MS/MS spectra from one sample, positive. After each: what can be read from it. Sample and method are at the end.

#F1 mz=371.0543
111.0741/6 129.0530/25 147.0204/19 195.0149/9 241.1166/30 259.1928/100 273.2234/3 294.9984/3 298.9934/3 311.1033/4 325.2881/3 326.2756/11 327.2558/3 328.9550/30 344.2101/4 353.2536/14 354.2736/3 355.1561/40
Reads as metal adduct ion. A better scan would help confirm this. Estimated probability 0.76. Retention 0.2 min.

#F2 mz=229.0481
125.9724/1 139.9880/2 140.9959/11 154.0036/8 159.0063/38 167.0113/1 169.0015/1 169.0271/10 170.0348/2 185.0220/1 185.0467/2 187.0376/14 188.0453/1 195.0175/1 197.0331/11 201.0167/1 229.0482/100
Likely nickel adduct ion: NiC8H15N2O2+. Estimated probability 0.63. Retention 0.3 min.

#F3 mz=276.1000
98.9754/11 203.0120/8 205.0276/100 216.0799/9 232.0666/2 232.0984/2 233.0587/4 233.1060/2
Candidate ion formulas, none certain: C10H18N3O4S+ 0.19. Retention 0.4 min.

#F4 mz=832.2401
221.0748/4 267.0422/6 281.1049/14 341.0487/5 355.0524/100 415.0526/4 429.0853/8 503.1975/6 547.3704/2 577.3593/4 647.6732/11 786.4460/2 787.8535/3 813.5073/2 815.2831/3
Reads as siloxane background ion. A better scan would help confirm this. Estimated probability 0.93. Retention 1.0 min.

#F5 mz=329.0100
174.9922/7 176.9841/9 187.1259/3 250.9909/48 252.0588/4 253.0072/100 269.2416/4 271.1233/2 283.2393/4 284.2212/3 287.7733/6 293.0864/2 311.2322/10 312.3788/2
Reads as inorganic or metal-containing ion. A better scan would help confirm this. Estimated probability 0.78. Retention 1.1 min.

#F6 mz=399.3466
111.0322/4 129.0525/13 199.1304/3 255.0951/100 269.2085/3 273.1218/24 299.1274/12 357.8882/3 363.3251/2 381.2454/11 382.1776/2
Composition C24H47O4+; not identified further. A better scan would help confirm this. Much of the strong signal is not assigned to this ion. Retention 2.4 min.

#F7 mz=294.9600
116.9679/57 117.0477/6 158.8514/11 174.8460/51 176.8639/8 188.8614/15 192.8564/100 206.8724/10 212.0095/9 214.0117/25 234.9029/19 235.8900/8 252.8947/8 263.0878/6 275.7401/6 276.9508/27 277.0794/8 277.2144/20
Reads as inorganic or metal-containing ion. Estimated probability 0.80. Retention 2.7 min.

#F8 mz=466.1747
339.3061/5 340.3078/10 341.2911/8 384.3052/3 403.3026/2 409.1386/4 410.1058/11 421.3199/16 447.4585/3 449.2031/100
Ion formula probably C19H34NO8P2+. Another ion of the same compound would help confirm this. Much of the strong signal is not assigned to this ion. Retention 3.0 min.

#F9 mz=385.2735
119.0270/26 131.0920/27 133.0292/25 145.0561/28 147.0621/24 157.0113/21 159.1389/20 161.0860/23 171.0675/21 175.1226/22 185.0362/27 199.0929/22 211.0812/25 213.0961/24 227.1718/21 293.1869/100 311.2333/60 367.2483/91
Composition C25H37O3+; not identified further. A better scan would help confirm this. Much of the strong signal is not assigned to this ion. Retention 3.0 min.

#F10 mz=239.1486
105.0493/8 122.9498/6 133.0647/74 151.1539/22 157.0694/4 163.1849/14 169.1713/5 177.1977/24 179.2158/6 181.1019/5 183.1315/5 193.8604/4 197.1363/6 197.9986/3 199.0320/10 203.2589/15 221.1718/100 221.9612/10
Composition C10H23O6+; not identified further. A better scan would help confirm this. Much of the strong signal is not assigned to this ion. Retention 3.4 min.

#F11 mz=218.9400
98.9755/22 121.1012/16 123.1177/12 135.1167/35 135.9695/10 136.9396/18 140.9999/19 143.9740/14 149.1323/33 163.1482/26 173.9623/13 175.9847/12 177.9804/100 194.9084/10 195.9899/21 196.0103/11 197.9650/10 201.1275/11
Likely iron adduct ion: FeC5H7O4S+. Estimated probability 0.66. Retention 3.5 min.

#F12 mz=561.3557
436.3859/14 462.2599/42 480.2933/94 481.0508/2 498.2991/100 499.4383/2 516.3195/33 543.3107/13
Ion formula probably C28H53N2O7S+. A better scan would help confirm this. Retention 4.2 min.

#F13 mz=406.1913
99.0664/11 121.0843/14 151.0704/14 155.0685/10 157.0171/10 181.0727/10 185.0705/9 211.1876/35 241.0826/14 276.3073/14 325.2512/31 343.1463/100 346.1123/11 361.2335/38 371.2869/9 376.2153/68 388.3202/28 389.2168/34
Small ions: 99.0664 C3H7N4+. Retention 4.4 min.

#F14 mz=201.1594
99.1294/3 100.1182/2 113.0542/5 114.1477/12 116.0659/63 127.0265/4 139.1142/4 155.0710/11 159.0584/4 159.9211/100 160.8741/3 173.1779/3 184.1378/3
Ion formula probably C10H21N2O2+. Much of the strong signal is not assigned to this ion. Retention 4.5 min.

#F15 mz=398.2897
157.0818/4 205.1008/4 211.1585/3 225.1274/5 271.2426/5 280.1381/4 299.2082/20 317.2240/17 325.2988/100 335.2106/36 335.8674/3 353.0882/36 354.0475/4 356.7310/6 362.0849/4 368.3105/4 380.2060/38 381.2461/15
Ion formula probably C22H40NO5+. Retention 4.6 min.

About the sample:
Sample origin: Mus musculus
Instrument: LTQ Orbitrap Velos
Preparation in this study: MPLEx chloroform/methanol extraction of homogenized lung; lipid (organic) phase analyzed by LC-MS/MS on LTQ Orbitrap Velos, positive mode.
Material: lung
Method: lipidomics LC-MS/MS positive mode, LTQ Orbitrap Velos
Time: 7 days
Study: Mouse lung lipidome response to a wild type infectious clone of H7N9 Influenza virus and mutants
